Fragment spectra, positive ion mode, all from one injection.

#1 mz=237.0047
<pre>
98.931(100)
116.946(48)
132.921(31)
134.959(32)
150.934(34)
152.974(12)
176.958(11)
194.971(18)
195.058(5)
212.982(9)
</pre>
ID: Reads as inorganic or metal-containing ion. Confidence 0.80. It comes off at 9 s.

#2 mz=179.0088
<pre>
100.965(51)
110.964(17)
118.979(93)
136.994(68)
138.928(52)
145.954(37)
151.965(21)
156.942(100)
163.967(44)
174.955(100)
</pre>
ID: Reads as inorganic or metal-containing ion. Confidence 0.80. It comes off at 12 s.

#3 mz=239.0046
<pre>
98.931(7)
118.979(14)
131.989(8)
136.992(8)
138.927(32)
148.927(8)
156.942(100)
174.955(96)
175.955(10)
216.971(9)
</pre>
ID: Reads as inorganic or metal-containing ion. A better scan would help confirm this. Confidence 0.55. It comes off at 13 s.

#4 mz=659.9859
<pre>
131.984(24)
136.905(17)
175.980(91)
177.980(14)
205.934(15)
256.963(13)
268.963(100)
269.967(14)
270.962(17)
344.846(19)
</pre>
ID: Reads as inorganic or metal-containing ion. Confidence 0.80. It comes off at 15 s.

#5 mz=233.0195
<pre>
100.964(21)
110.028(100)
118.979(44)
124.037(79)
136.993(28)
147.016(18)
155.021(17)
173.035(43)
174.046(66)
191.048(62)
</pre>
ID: Reads as calcium adduct ion (CaC10H11NOS+). Confidence 0.57. It comes off at 23 s.

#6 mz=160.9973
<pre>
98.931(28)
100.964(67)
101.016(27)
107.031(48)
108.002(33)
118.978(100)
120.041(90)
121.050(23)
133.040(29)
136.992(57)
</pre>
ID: Reads as inorganic or metal-containing ion. A better scan would help confirm this. Confidence 0.68. It comes off at 24 s.

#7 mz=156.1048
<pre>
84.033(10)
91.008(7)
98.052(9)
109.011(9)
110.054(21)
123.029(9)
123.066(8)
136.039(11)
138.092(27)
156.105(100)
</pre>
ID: Unassigned. It comes off at 25 s.

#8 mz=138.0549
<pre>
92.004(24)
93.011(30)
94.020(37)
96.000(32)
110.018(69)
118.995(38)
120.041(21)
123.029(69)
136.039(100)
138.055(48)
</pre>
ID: Best ion formula, uncertain: C7H8NO2+. A better scan would help confirm this. Much of the strong signal is not assigned to this ion. It comes off at 28 s.

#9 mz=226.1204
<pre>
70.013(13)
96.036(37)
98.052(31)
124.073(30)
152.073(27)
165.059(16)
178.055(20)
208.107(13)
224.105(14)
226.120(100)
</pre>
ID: Best ion formula, uncertain: C10H16N3O3+. It comes off at 33 s.

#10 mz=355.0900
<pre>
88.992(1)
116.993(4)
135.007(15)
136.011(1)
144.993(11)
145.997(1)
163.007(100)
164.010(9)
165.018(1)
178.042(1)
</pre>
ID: Ranked ion formulas (unconfirmed): C16H14F3N2O4+ 0.17. It comes off at 41 s.

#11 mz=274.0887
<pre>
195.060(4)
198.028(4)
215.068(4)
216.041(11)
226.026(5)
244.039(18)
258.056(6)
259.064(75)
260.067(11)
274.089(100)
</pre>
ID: Ranked ion formulas (unconfirmed): C18H12NO2+ 0.27. It comes off at 44 s.

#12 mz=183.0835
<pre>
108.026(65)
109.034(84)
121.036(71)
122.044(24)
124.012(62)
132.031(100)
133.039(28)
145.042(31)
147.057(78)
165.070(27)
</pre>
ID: No confident match or formula. It comes off at 58 s.

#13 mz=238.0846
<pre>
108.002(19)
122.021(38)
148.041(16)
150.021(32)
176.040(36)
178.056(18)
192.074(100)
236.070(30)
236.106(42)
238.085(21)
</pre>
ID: Best ion formula, uncertain: C10H12N3O4+. Another ion of the same compound would help confirm this. Much of the strong signal is not assigned to this ion. It comes off at 58 s.

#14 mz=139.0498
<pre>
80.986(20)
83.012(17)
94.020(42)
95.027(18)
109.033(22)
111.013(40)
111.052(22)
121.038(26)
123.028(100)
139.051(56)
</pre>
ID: Losses from the precursor: H2O to 121.038. Fragments with one fitting formula: 83.012 C4H3O2+. It comes off at 62 s.

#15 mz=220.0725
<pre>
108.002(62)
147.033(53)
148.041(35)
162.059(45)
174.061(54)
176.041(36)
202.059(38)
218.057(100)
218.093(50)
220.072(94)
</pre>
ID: C10H10N3O3+; most likely C10H9N3O3 as [M+H]+. No structure assigned. Much of the strong signal is not assigned to this ion. It comes off at 67 s.

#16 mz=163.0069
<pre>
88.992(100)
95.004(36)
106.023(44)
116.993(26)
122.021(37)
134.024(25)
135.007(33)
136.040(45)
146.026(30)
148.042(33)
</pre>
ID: Reads as metal adduct ion. Confidence 0.54. It comes off at 74 s.

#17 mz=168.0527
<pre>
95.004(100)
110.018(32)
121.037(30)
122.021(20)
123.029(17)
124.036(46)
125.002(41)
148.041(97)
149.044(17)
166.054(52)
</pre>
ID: Unknown. It comes off at 78 s.

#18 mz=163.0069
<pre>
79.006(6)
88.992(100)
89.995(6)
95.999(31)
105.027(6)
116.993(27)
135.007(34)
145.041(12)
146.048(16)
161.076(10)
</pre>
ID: Reads as metal adduct ion. Confidence 0.52. It comes off at 115 s.

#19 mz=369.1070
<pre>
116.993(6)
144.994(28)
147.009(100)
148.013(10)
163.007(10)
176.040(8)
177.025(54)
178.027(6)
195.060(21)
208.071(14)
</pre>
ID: Ranked ion formulas (unconfirmed): C17H16F3N2O4+ 0.19. It comes off at 125 s.

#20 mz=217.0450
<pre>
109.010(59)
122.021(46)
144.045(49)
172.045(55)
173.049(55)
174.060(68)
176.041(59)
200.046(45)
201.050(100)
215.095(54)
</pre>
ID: Reads as inorganic or metal-containing ion. A better scan would help confirm this. Confidence 0.73. It comes off at 131 s.

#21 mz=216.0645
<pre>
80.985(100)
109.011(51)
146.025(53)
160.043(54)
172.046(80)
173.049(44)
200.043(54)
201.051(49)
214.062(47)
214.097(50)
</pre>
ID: No confident match or formula. It comes off at 153 s.

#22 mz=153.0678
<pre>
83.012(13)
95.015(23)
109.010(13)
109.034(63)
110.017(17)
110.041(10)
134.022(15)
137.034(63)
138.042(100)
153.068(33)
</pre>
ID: No confident match or formula. It comes off at 155 s.

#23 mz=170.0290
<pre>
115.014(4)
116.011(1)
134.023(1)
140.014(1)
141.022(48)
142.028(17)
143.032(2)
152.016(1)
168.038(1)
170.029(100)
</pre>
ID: Reads as calcium adduct ion (CaC9H8N+). Confidence 0.57. It comes off at 156 s.

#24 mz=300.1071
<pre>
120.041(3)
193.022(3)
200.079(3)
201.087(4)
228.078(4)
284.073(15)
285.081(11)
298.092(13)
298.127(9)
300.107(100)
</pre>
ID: Ranked ion formulas (unconfirmed): C11H19NNaO7+ 0.09. It comes off at 157 s.

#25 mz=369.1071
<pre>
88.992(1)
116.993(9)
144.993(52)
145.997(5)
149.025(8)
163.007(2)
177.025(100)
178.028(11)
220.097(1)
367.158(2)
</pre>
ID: Ranked ion formulas (unconfirmed): C17H16F3N2O4+ 0.28. It comes off at 160 s.

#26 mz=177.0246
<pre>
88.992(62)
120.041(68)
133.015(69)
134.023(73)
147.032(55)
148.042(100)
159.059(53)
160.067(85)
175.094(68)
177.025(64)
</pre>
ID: Reads as calcium adduct ion (CaC5H12NOCl+). Confidence 0.59. It comes off at 160 s.

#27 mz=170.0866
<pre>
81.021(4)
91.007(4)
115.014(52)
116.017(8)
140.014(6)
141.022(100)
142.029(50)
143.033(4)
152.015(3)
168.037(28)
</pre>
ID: Reads as calcium adduct ion (CaC7H16NO+). Confidence 0.65. It comes off at 160 s.

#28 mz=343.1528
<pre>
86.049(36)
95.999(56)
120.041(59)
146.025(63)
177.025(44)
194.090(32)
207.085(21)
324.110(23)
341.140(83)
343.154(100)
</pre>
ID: No confident match or formula. It comes off at 164 s.

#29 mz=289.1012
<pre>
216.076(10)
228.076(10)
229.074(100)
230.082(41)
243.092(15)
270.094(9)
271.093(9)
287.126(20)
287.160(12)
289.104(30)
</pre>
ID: Ranked ion formulas (unconfirmed): C15H14FN2O3+ 0.48. It comes off at 172 s.

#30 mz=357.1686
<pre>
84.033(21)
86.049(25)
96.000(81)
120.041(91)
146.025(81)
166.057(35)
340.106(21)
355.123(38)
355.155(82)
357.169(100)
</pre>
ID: Unknown. It comes off at 176 s.

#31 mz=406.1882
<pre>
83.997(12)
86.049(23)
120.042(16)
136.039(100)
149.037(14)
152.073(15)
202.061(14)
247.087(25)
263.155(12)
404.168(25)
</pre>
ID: Unknown. It comes off at 177 s.

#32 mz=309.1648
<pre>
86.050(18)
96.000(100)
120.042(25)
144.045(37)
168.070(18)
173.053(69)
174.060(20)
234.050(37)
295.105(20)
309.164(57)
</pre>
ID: Reads as calcium adduct ion (CaC10H29N4O2S+). Confidence 0.59. It comes off at 183 s.

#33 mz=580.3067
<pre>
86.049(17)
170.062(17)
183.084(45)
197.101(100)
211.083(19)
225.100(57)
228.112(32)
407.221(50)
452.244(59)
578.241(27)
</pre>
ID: Ranked ion formulas (unconfirmed): C29H46N3O7S+ 0.28. It comes off at 186 s.

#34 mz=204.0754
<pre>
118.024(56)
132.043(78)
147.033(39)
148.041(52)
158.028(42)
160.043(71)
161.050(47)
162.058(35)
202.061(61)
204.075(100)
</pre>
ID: Reads as calcium adduct ion (CaC7H18NOS+). Confidence 0.52. It comes off at 191 s.

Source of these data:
Instrument: impact HD
Study design: Bacterial strains (Paenibacillus peoriae, Pseudomonas fluorescens and an unknown Paenibacillus) were grown on ground coffee and sampled over a time course of 0 to 7 days. Coffee without inoculum serves as a matrix control.
This injection: time: day 2; run type: medium control; material: ground coffee culture extract; extract: 50% methanol in water
Title: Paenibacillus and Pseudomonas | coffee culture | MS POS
Tags: Coffee, Microbial culture
